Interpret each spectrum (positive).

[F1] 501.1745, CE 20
501.1741 31% = C24H30NaO10+ (precursor)
325.1417 100% = C18H22NaO4+ loss of C6H8O6
Interpretation: Best ion formula, uncertain: C24H30NaO10+.

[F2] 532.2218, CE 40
235.1695 47% = C15H23O2+
217.1589 100% = C15H21O+
Interpretation: Best ion formula, uncertain: C24H38NO10S+.

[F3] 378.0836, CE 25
378.0829 100% = C18H20NO4S2+ (precursor)
347.0406 9% = C17H15O4S2+ loss of CH5N
322.1034 3%
304.0942 7%
298.1263 84% = C18H20NOS+ loss of SO3
297.1185 13% = C18H19NOS+•
294.1098 3%
267.0838 7% = C17H15OS+ loss of CH5NO3S
263.0374 8% = C13H11O4S+ loss of C5H9NS
257.1512 5%
243.0876 8%
241.0684 5% = C15H13OS+ loss of C3H7NO3S
239.0524 4% = C15H11OS+ loss of C3H9NO3S
237.0215 4% = C11H9O4S+ loss of C7H11NS
218.0929 4%
183.0804 8% = C13H11O+ loss of C5H9NO3S2
181.0646 3%
159.1167 4% = C12H15+
136.0479 8%
131.9142 3%
97.0108 7% = C5H5S+
89.0599 3%
Interpretation: Best ion formula, uncertain: C18H20NO4S2+.
Structure candidates for C18H19NO4S2 [M+H]+, most likely first: 0.11 CNCCC(c1cccs1)c1c(OS(=O)(=O)O)ccc2ccccc12 (in silico) | 0.03 CNCCC(c1cccs1)c1ccc2ccccc2c1OS(=O)(=O)O (in silico) | 0.86 none of these

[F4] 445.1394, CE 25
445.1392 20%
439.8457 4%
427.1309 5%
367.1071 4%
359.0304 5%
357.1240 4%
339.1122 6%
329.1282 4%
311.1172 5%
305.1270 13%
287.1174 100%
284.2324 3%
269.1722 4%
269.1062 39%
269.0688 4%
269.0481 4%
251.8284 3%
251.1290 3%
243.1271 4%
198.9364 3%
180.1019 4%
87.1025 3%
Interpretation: Likely metal adduct ion.

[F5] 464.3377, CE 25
464.3370 100% = C27H46NO5+ (precursor)
432.7055 1%
418.3304 1%
356.7057 1%
341.1463 1%
340.1415 19%
340.1178 1%
307.0853 4%
289.0745 2%
288.2322 32% = C19H30NO+ loss of C8H16O4
288.1584 1%
288.1236 1%
270.2214 7% = C19H28N+ loss of C8H18O5
235.1688 1%
229.1441 1% = C12H21O4+
184.1577 1%
178.2249 2%
168.8617 1%
114.0658 1%
85.0283 2% = C4H5O2+
Interpretation: Best ion formula, uncertain: C27H46NO5+.

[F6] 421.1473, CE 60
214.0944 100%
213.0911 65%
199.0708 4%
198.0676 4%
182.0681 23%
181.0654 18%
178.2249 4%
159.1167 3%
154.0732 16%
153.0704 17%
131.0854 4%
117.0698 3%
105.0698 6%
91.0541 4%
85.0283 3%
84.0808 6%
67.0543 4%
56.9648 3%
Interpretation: The ion is C19H26NaO9+. A better scan would help confirm this.

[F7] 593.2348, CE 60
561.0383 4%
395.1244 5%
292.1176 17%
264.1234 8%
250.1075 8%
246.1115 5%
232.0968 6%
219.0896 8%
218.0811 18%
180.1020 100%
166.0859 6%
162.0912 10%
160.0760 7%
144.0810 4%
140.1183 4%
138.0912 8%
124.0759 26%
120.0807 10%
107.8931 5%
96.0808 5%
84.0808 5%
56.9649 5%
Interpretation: Low-mass fragments fit 162.0912 C10H12NO+, 138.0912 C8H12NO+, 124.0759 C7H10NO+, 120.0807 C8H10N+, 96.0808 C6H10N+, 84.0808 C5H10N+. Candidate ion formulas, none certain: C28H37N2O12+ (score 0.22, explains 79%). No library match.

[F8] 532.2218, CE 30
235.1694 81% = C15H23O2+
217.1589 100% = C15H21O+
Interpretation: Best ion formula, uncertain: C24H38NO10S+.

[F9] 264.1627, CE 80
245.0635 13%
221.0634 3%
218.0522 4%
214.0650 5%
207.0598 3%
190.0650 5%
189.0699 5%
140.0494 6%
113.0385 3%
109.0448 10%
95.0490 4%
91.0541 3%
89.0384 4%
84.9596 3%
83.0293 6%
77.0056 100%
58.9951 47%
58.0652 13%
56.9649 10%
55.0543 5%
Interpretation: Low-mass fragments fit 58.0652 C3H8N+. Candidate ion formulas, none certain: C12H26NO3S+ (score 0.40, explains 55%). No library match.

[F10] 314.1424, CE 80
190.9091 13%
178.2269 16%
158.9278 8%
153.0368 30% = C8H9OS+ loss of C7H15NO3
148.9432 9%
130.9328 11%
128.0620 8%
123.9977 29% = C6H4OS+•
116.9659 9%
105.0698 9% = C8H9+
102.9702 10%
99.1296 7%
96.0027 21% = C5H4S+•
95.0489 13% = C6H7O+
91.0543 24% = C7H7+
85.0285 100% = C4H5O2+
85.0105 14% = C4H5S+
84.9598 26%
84.0806 9% = C5H10N+
79.0541 12% = C6H7+
56.9649 42%
51.9398 12%
Interpretation: Best ion formula, uncertain: C15H24NO4S+.

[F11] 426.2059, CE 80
255.0040 4%
180.1020 77% = C10H14NO2+
162.0912 15% = C10H12NO+
138.0914 47% = C8H12NO+
136.1121 7% = C9H14N+
135.1041 4%
134.0968 14% = C9H12N+
121.0887 100% = C8H11N+•
120.0809 87% = C8H10N+
110.0965 22% = C7H12N+
107.0729 6%
106.0651 7% = C7H8N+
95.0857 5% = C7H11+
95.0489 6% = C6H7O+
93.0698 7% = C7H9+
91.0542 6% = C7H7+
83.0854 6% = C6H11+
81.0697 6% = C6H9+
79.0542 6% = C6H7+
67.0542 5% = C5H7+
56.9650 20%
55.0543 30% = C4H7+
Interpretation: Best ion formula, uncertain: C20H32N3O5S+. A better scan would help confirm this.

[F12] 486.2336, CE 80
402.0154 5%
303.9041 5%
278.9923 5%
220.1606 5%
212.9067 5%
198.0905 5%
194.1551 6% = C12H20NO+
107.0489 6% = C7H7O+
105.0697 8% = C8H9+
95.0490 10% = C6H7O+
93.0699 8% = C7H9+
91.0542 16% = C7H7+
85.0286 100% = C4H5O2+
84.0807 10% = C5H10N+
79.9554 5%
79.0541 17% = C6H7+
71.0128 9% = C3H3O2+
67.0543 7% = C5H7+
65.0873 5%
57.0334 10% = C3H5O+
56.9648 10%
55.0542 7% = C4H7+
Interpretation: Best ion formula, uncertain: C23H36NO10+.

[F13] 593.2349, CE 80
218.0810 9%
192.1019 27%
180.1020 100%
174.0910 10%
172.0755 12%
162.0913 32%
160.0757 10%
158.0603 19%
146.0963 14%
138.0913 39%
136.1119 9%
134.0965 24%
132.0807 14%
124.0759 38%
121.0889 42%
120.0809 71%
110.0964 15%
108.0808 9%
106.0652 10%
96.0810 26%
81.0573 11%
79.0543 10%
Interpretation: Low-mass fragments fit 172.0755 C11H10NO+, 162.0913 C10H12NO+, 160.0757 C10H10NO+, 146.0963 C10H12N+, 138.0913 C8H12NO+, 136.1119 C9H14N+, 134.0965 C9H12N+, 132.0807 C9H10N+, 124.0759 C7H10NO+, 120.0809 C8H10N+, 110.0964 C7H12N+, 108.0808 C7H10N+, 106.0652 C7H8N+, 96.0810 C6H10N+, 79.0543 C6H7+. Candidate ion formulas, none certain: C28H37N2O12+ (score 0.49, explains 97%). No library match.

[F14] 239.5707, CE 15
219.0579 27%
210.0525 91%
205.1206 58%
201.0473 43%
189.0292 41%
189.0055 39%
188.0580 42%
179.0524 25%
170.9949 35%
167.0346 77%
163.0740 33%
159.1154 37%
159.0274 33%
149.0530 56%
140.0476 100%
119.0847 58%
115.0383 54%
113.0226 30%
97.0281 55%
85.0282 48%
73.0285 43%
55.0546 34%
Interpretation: No confident formula. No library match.

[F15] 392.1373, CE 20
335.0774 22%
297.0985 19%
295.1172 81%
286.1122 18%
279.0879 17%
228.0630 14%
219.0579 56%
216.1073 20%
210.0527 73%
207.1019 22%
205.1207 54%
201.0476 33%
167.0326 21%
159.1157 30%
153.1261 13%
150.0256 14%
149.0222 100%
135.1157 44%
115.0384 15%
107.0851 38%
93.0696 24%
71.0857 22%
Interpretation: Low-mass fragments fit 93.0696 C7H9+, 71.0857 C5H11+. No confident formula. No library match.

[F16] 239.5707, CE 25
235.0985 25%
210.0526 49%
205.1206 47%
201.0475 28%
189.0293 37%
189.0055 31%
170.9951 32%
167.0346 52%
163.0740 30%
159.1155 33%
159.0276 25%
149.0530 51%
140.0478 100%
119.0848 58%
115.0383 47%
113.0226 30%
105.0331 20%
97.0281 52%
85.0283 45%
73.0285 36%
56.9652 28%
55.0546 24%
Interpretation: No confident formula. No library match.

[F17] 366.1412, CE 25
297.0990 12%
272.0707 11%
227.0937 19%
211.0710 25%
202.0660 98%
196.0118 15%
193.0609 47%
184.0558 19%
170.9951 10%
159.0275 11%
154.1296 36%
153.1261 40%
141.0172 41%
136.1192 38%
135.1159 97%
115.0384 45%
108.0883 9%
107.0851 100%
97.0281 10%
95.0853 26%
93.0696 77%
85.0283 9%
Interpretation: Low-mass fragments fit 97.0281 C5H5O2+, 95.0853 C7H11+, 93.0696 C7H9+, 85.0283 C4H5O2+. No confident formula. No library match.

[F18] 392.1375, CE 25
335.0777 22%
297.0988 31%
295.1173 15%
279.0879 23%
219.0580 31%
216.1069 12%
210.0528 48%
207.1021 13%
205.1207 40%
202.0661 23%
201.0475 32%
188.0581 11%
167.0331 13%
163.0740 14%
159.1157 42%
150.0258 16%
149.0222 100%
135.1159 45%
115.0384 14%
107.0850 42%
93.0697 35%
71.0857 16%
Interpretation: Low-mass fragments fit 93.0697 C7H9+, 71.0857 C5H11+. No confident formula. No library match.

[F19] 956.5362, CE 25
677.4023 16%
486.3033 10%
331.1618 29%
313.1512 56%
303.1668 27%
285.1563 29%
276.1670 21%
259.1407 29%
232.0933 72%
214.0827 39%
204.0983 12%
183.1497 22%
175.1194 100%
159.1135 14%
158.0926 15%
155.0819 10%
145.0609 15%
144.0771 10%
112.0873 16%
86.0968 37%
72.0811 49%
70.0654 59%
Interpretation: Low-mass fragments fit 159.1135 C7H15N2O2+, 158.0926 C6H12N3O2+, 155.0819 C7H11N2O2+, 145.0609 C5H9N2O3+, 144.0771 C5H10N3O2+, 112.0873 C5H10N3+, 86.0968 C5H12N+, 72.0811 C4H10N+, 70.0654 C4H8N+. No confident formula. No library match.

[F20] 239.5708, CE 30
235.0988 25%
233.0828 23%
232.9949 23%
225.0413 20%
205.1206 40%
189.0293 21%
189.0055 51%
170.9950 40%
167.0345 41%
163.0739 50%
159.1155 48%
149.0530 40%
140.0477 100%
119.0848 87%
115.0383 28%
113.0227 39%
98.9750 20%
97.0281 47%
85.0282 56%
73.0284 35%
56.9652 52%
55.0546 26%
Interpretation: No confident formula. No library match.

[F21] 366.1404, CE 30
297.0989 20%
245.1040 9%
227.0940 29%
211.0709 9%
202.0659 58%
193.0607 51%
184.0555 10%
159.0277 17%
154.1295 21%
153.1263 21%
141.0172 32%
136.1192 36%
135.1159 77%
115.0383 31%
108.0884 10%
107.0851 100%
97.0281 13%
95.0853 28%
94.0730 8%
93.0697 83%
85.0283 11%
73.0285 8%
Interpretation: Low-mass fragments fit 97.0281 C5H5O2+, 95.0853 C7H11+, 93.0697 C7H9+, 85.0283 C4H5O2+, 73.0285 C3H5O2+. No confident formula. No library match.

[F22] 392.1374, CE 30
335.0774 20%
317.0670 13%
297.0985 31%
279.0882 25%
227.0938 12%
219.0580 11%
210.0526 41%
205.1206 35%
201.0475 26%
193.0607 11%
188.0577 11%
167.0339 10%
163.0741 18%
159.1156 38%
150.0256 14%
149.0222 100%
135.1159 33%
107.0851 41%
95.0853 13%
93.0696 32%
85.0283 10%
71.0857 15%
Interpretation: Low-mass fragments fit 95.0853 C7H11+, 93.0696 C7H9+, 85.0283 C4H5O2+, 71.0857 C5H11+. No confident formula. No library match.

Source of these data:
Organism listed for the study: Homo sapiens
Study: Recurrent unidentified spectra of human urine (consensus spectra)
